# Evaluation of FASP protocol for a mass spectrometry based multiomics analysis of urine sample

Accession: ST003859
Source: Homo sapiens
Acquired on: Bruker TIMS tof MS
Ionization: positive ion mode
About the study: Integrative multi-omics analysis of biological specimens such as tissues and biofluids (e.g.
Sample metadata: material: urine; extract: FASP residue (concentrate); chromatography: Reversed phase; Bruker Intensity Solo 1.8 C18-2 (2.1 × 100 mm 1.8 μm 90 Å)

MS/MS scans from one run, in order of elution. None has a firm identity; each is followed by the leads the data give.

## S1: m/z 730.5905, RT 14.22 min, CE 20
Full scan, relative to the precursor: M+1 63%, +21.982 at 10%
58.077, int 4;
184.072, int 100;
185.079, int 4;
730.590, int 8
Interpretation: Lipid SM 36:2;O2 (C41H81N2O6P, [M+H]+); chains and positions are not fixed. What was isolated is the M+1 isotope of that ion.

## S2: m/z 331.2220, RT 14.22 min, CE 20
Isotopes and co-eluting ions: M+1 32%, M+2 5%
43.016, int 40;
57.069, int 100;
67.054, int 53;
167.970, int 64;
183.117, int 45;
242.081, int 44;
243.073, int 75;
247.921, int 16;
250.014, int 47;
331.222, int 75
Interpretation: Low-mass fragments fit 67.054 C5H7+, 57.069 C4H9+.

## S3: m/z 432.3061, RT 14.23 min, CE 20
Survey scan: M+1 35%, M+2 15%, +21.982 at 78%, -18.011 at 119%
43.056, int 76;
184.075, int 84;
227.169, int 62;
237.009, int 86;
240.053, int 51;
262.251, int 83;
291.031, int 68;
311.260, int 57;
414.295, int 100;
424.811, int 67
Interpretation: Mass differences fit H2O to 414.295.

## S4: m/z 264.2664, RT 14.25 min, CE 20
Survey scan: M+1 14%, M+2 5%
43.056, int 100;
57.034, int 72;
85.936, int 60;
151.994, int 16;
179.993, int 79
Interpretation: Composition C18H34N+; not identified further. May be an in-source fragment. Much of the strong signal is not assigned to this ion.

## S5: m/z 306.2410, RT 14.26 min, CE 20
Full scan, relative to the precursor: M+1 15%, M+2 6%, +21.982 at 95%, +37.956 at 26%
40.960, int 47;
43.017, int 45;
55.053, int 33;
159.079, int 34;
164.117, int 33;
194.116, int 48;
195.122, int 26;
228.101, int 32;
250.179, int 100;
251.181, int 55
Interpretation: Tentative composition C19H32NO2+.
Annotated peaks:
m/z 250.179 C15H24NO2+
m/z 194.116 C11H16NO2+
m/z 159.079 C11H11O+
m/z 55.053 C4H7+
m/z 43.017 C2H3O+

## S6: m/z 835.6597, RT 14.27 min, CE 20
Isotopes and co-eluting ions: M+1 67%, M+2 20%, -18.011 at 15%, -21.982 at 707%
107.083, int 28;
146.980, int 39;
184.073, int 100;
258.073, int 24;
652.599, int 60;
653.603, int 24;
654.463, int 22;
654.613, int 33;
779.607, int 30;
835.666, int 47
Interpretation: Tentative composition C47H93N2NaO6P+. This ion alone may not settle the call.

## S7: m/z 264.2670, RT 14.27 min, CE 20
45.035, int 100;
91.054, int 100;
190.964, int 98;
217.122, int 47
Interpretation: Tentative composition C18H34N+. May be an in-source fragment.

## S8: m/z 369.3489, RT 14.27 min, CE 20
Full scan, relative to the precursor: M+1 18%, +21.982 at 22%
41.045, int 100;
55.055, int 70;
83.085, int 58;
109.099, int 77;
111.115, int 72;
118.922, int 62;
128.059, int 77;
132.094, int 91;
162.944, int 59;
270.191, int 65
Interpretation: Tentative composition C27H45+. A better scan would help confirm this. Much of the strong signal is not assigned to this ion.

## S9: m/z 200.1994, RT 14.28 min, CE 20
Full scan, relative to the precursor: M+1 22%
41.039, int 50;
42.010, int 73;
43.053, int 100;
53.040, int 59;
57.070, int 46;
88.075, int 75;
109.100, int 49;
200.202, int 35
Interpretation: Ion C12H26NO+, likely [M+H]+ of C12H25NO; structure open. A better scan would help confirm this.
Possible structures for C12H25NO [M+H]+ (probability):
Dodecanamide, CCCCCCCCCCCC(N)=O: 9%
other: 91%
Annotated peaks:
m/z 200.202 C12H26NO+ (precursor)
m/z 109.100 C8H13+
m/z 88.075 C4H10NO+
m/z 57.070 C4H9+
m/z 43.053 C3H7+
m/z 41.039 C3H5+

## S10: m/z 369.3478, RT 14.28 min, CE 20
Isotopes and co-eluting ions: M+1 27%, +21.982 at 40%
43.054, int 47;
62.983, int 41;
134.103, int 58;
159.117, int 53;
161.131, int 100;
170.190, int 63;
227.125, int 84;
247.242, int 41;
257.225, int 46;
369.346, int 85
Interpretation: Low-mass fragments fit 170.190 C11H24N+, 161.131 C12H17+, 159.117 C12H15+, 43.054 C3H7+.

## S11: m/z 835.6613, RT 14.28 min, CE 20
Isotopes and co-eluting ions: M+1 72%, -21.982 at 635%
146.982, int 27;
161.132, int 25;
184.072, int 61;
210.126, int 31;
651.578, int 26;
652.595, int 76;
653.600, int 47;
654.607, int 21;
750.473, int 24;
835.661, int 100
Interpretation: Tentative composition C47H93N2NaO6P+. Class: Sphingolipids. This ion alone may not settle the call.
Annotated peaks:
m/z 835.661 C47H93N2NaO6P+ (precursor)
m/z 210.126 C8H21NO3P+
m/z 161.132 C12H17+
m/z 146.982 C2H5NaO4P+

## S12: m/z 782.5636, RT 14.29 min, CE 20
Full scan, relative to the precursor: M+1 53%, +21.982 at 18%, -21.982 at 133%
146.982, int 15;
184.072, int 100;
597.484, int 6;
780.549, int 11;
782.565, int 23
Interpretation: Tentative composition C44H81NO8P+. Class: Glycerophospholipids.
Annotated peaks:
m/z 782.565 C44H81NO8P+ (precursor)
m/z 184.072 C5H15NO4P+

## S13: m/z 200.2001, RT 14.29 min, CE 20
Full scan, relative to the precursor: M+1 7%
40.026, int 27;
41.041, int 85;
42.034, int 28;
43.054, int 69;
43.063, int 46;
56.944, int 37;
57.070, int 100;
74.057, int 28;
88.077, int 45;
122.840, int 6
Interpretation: Ion C12H26NO+, likely [M+H]+ of C12H25NO; structure open.

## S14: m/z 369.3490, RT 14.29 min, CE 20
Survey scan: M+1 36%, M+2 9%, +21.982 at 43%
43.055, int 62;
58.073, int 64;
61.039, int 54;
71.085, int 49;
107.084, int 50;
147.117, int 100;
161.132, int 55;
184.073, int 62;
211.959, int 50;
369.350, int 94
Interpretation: Low-mass fragments fit 161.132 C12H17+, 147.117 C11H15+, 71.085 C5H11+, 43.055 C3H7+.

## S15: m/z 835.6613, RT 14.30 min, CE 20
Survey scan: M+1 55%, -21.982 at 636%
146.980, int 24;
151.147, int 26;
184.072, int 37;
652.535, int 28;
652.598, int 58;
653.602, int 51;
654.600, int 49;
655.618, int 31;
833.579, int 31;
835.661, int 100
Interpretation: Tentative composition C47H93N2NaO6P+. This ion alone may not settle the call.

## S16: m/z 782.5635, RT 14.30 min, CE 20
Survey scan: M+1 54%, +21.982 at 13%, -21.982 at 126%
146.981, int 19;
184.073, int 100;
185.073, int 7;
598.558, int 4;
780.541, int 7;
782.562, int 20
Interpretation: Tentative composition C44H81NO8P+.
Annotated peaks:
m/z 782.562 C44H81NO8P+ (precursor)
m/z 184.073 C5H15NO4P+

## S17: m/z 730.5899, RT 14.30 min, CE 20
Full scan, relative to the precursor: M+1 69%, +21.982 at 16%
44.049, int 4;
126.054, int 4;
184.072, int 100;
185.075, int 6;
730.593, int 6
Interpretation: Lipid SM 36:2;O2 (C41H81N2O6P, [M+H]+); chains and positions are not fixed. What was isolated is the M+1 isotope of that ion.

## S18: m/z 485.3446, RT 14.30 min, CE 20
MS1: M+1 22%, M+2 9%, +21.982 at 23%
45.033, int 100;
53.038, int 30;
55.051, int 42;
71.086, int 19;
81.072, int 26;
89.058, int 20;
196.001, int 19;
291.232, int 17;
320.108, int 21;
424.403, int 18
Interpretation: Low-mass fragments fit 53.038 C4H5+, 45.033 C2H5O+.

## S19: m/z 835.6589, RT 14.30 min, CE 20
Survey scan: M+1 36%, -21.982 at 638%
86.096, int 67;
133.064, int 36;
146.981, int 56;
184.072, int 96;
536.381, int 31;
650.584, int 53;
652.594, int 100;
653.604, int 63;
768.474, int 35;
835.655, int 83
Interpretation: Low-mass fragments fit 86.096 C5H12N+.

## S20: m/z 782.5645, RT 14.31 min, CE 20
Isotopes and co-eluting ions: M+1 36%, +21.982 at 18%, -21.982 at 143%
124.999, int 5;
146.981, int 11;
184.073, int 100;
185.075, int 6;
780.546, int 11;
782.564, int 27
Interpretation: Tentative composition C44H81NO8P+.
Annotated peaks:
m/z 782.564 C44H81NO8P+ (precursor)
m/z 184.073 C5H15NO4P+
m/z 124.999 C2H6O4P+

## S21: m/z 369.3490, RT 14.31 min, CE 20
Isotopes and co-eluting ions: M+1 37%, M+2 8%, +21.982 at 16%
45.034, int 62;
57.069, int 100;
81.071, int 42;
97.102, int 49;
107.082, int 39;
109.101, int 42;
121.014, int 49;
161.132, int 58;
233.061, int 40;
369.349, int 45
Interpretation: Tentative composition C27H45+. A better scan would help confirm this.

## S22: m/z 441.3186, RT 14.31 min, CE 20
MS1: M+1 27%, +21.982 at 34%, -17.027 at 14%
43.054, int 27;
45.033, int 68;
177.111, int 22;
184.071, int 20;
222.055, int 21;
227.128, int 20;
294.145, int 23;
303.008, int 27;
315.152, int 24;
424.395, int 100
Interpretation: Tentative composition C25H45O6+. This spectrum alone may not be enough to confirm it. Much of the strong signal is not assigned to this ion.

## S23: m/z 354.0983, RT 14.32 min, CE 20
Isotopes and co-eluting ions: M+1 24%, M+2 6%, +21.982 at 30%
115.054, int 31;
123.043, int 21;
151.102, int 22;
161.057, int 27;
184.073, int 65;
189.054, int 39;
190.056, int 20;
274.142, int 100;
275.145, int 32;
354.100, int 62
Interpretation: Mass differences fit SO3 to 274.142. Low-mass fragments fit 115.054 C9H7+.

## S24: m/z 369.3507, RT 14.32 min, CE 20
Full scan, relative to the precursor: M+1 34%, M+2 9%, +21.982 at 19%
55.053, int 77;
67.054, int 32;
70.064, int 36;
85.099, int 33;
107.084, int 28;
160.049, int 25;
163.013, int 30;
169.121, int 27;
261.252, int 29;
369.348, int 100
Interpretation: Low-mass fragments fit 169.121 C10H17O2+, 67.054 C5H7+.

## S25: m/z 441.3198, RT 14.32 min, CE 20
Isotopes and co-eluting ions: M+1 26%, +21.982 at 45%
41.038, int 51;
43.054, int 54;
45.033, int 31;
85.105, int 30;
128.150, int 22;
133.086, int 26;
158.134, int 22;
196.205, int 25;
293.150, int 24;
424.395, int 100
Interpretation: Low-mass fragments fit 45.033 C2H5O+, 43.054 C3H7+, 41.038 C3H5+.

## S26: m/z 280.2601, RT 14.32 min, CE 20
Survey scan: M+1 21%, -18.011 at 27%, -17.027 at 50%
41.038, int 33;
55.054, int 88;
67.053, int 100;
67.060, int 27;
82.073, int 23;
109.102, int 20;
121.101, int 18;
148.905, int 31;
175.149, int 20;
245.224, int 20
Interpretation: Mass differences fit H2O + NH3 to 245.224. Low-mass fragments fit 55.054 C4H7+, 41.038 C3H5+.

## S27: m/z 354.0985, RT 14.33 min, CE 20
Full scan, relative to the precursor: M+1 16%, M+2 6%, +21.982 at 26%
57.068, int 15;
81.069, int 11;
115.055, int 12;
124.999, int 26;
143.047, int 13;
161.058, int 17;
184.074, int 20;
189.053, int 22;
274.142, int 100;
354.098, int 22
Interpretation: Ion C16H20NO6S+, likely [M+H]+ of C16H19NO6S; structure open. A better scan would help confirm this.
Annotated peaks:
m/z 354.098 C16H20NO6S+ (precursor)
m/z 274.142 C16H20NO3+
m/z 189.053 C11H9O3+
m/z 161.058 C10H9O2+
m/z 115.055 C9H7+
m/z 81.069 C6H9+

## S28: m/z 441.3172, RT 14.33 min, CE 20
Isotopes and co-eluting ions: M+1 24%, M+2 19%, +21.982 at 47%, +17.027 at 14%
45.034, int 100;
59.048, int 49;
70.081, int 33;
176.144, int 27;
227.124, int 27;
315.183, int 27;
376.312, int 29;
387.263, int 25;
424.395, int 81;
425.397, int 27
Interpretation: Low-mass fragments fit 59.048 C3H7O+, 45.034 C2H5O+.

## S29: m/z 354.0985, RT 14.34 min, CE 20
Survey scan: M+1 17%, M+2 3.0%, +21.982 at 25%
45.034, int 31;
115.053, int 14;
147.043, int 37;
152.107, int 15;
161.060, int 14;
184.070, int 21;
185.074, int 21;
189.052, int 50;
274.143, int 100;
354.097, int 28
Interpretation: Ion C16H20NO6S+, likely [M+H]+ of C16H19NO6S; structure open. A better scan would help confirm this.
Annotated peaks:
m/z 354.097 C16H20NO6S+ (precursor)
m/z 274.143 C16H20NO3+
m/z 161.060 C10H9O2+
m/z 152.107 C9H14NO+
m/z 147.043 C9H7O2+
m/z 115.053 C9H7+
m/z 45.034 C2H5O+

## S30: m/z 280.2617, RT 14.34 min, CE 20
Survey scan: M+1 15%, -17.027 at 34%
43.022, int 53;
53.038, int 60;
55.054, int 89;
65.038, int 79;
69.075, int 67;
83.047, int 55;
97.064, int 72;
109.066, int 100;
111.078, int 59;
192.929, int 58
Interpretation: Tentative composition C18H34NO+. Much of the strong signal is not assigned to this ion.
